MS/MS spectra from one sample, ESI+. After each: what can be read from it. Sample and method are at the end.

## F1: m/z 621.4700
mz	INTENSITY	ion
190.8986	4
307.2254	13	C17H32NaO3+
337.2350	100	C18H34NaO4+
347.7235	4
621.4704	96	C35H66NaO7+ (precursor)
Interpretation: Ion formula probably C35H66NaO7+. Elutes at 8.0 min.

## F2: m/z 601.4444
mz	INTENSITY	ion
125.8575	3
197.9935	3
200.9888	3
207.1632	2
307.2246	35	C17H32NaO3+
317.2086	45	C18H30NaO3+
550.9390	3
601.4435	100	C35H62NaO6+ (precursor)
Interpretation: Ion formula probably C35H62NaO6+. Elutes at 8.4 min.

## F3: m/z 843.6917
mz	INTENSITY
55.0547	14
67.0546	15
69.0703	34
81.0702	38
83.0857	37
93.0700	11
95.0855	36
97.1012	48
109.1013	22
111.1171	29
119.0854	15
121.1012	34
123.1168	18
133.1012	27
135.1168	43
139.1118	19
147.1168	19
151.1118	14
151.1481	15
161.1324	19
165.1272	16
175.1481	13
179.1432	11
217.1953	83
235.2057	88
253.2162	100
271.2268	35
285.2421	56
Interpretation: By mass alone: 165.1272 C11H17O+, 161.1324 C12H17+, 151.1481 C11H19+, 151.1118 C10H15O+, 147.1168 C11H15+, 139.1118 C9H15O+, 135.1168 C10H15+, 133.1012 C10H13+, 123.1168 C9H15+, 119.0854 C9H11+, 111.1171 C8H15+, 109.1013 C8H13+, 97.1012 C7H13+, 95.0855 C7H11+, 93.0700 C7H9+, 83.0857 C6H11+, 81.0702 C6H9+, 69.0703 C5H9+, 67.0546 C5H7+, 55.0547 C4H7+. Elutes at 8.7 min.

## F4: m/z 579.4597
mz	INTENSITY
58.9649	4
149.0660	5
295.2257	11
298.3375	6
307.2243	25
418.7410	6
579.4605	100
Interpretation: Ion formula probably C33H64NaO6+. This scan alone may not settle the call. Elutes at 8.9 min.

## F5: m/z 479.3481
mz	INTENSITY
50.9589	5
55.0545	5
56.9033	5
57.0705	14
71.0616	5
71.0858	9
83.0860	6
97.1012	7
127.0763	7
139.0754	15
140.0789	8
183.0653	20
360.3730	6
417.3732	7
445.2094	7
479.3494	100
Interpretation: Ion formula probably C30H48NaO3+. This ion alone may not settle the call. Elutes at 9.0 min.

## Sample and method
Source given for the study: environmental samples
Acquired on: Q Exactive
Preparation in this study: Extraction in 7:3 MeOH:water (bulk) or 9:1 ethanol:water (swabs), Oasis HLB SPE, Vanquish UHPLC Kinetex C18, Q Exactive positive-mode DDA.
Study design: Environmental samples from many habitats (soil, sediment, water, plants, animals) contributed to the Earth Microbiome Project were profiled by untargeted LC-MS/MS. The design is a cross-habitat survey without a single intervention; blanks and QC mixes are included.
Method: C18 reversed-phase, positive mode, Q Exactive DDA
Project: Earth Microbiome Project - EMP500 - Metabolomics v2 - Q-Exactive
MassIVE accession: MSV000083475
